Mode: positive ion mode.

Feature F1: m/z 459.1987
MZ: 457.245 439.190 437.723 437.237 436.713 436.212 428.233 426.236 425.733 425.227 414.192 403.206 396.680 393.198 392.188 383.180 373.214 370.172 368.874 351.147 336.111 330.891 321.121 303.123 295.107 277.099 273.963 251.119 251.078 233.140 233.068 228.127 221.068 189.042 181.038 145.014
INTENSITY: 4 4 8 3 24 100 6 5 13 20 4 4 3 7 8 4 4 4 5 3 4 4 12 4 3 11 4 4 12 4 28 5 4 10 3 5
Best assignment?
Not annotated. Observed at 3.3 min.

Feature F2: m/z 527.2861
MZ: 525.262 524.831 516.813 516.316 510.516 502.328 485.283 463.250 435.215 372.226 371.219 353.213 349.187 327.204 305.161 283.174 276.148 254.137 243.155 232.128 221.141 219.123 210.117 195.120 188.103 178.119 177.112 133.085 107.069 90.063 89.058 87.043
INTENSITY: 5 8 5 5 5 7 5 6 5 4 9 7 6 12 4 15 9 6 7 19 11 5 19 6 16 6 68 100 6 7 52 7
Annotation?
By mass alone: 107.069 C4H11O3+, 87.043 C4H7O2+. Observed at 3.5 min.

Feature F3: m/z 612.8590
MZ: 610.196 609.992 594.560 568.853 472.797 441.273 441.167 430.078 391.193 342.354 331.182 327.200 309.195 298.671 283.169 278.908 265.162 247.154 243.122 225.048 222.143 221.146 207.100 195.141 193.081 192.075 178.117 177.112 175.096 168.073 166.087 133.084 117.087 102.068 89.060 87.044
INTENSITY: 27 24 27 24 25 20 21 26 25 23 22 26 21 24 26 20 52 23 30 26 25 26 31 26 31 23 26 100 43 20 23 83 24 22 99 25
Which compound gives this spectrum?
By mass alone: 89.060 C4H9O2+, 87.044 C4H7O2+. Commonly read as 89.060 (polyethylene glycol unit), though other structures fit. Observed at 3.6 min.

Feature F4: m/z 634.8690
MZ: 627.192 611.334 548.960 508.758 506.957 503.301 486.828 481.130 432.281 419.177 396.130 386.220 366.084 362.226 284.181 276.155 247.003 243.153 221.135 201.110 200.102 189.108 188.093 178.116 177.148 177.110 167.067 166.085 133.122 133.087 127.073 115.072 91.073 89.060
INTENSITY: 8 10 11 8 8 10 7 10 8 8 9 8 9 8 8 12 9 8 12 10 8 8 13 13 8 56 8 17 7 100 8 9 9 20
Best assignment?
By mass alone: 133.122 C7H17O2+, 89.060 C4H9O2+. Commonly read as 89.060 (polyethylene glycol unit), though other structures fit. Observed at 3.7 min.

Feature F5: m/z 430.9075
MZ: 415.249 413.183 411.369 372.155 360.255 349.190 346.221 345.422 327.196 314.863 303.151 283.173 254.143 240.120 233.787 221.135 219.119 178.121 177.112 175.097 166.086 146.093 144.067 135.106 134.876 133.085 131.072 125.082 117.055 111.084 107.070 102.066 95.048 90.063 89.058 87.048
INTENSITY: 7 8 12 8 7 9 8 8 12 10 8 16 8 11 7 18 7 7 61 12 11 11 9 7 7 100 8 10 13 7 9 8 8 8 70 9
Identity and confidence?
By mass alone: 107.070 C4H11O3+, 89.058 C4H9O2+. Commonly read as 89.058 (polyethylene glycol unit), though other structures fit. Observed at 3.7 min.

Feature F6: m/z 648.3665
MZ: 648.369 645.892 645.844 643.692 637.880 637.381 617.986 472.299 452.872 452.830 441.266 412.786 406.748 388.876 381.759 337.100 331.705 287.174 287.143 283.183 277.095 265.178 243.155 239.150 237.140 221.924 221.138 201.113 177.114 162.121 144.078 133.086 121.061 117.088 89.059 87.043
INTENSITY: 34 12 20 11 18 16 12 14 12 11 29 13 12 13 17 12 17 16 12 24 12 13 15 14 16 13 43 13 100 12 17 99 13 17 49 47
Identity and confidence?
By mass alone: 89.059 C4H9O2+, 87.043 C4H7O2+. Commonly read as 89.059 (polyethylene glycol unit), though other structures fit. Observed at 3.7 min.

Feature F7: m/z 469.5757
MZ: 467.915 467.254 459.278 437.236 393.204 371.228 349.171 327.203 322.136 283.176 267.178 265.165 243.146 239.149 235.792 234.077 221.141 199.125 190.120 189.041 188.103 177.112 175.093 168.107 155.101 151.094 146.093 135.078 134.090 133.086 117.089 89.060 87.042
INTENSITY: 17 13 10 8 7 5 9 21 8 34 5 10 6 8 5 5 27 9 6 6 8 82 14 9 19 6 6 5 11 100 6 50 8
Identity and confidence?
By mass alone: 89.060 C4H9O2+, 87.042 C4H7O2+. Commonly read as 89.060 (polyethylene glycol unit), though other structures fit. Observed at 3.7 min.

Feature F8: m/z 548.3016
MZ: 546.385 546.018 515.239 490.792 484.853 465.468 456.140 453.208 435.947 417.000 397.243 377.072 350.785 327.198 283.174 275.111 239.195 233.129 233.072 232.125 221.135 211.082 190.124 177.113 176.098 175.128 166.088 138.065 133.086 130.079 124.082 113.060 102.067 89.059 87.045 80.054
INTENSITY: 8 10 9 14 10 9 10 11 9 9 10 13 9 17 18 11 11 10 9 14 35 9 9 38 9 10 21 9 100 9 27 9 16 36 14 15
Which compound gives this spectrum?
By mass alone: 89.059 C4H9O2+, 87.045 C4H7O2+. Commonly read as 89.059 (polyethylene glycol unit), though other structures fit. Observed at 3.9 min.

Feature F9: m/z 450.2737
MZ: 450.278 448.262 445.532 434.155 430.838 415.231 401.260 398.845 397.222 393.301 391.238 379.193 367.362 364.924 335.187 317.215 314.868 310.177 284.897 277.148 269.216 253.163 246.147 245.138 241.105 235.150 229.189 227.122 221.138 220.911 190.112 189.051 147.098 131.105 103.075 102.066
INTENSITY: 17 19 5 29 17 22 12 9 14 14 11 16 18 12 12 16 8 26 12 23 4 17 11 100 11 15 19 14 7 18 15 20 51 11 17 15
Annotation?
Ion formula probably C21H40NO9+. This ion alone may not settle the call. Observed at 4.3 min.

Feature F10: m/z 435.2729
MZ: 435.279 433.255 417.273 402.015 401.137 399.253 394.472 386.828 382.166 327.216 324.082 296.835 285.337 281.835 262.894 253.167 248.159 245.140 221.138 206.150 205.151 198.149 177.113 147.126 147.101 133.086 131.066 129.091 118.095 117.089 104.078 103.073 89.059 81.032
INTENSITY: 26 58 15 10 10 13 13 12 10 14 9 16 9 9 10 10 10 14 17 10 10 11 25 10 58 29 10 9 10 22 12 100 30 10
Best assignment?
Neutral losses: 2 H2O to 399.253. By mass alone: 89.059 C4H9O2+. Commonly read as 89.059 (polyethylene glycol unit), though other structures fit. Observed at 4.4 min.

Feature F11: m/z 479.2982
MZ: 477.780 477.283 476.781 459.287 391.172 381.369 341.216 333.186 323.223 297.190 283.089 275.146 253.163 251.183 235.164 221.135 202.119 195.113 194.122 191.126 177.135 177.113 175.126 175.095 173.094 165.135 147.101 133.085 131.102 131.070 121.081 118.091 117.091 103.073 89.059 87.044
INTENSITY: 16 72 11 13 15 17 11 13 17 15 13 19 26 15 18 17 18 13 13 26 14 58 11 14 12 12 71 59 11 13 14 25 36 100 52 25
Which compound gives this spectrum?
By mass alone: 89.059 C4H9O2+, 87.044 C4H7O2+. Commonly read as 89.059 (polyethylene glycol unit), though other structures fit. Observed at 4.5 min.

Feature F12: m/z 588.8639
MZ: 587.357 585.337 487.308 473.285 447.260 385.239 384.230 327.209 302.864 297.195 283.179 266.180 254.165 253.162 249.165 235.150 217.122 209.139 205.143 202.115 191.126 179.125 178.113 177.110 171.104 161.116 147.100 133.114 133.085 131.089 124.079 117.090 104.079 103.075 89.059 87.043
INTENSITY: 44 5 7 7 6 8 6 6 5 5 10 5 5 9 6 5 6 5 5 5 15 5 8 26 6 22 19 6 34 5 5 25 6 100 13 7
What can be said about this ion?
By mass alone: 89.059 C4H9O2+, 87.043 C4H7O2+. Observed at 4.5 min.

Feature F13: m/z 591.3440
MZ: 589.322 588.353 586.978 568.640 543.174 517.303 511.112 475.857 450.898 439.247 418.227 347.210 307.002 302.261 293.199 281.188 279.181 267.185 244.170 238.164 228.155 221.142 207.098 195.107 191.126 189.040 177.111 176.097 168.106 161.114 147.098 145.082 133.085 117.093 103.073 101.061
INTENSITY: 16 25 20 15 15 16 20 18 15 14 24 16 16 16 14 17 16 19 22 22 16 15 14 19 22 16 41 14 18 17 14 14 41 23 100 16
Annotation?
By mass alone: 117.093 C6H13O2+, 101.061 C5H9O2+. Observed at 4.6 min.

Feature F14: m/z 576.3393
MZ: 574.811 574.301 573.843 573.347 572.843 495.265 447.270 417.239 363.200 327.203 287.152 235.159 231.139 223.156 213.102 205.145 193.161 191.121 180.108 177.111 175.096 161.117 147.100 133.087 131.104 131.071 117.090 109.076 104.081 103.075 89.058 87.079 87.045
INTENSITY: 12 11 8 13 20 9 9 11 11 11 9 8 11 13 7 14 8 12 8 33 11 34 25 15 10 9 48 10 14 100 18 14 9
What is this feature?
By mass alone: 89.058 C4H9O2+, 87.045 C4H7O2+. Commonly read as 89.058 (polyethylene glycol unit), though other structures fit. Observed at 4.7 min.

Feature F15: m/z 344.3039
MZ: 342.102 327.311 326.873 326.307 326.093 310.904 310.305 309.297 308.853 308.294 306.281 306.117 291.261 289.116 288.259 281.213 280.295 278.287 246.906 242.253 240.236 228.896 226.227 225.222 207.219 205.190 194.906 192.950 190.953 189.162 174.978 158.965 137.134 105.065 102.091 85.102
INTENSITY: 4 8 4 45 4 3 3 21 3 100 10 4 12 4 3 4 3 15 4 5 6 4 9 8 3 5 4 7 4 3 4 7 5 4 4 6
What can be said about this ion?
By mass alone: 137.134 C10H17+, 85.102 C6H13+. Observed at 5.4 min.

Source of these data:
Source: Homo sapiens
Instrument: maXis
Method: C18 reverse phase, ESI positive, maXis
Extract: ethanol-water 1:1
Material: facial skin swab
Clinical group: healthy
Study: Shiseido skin samples
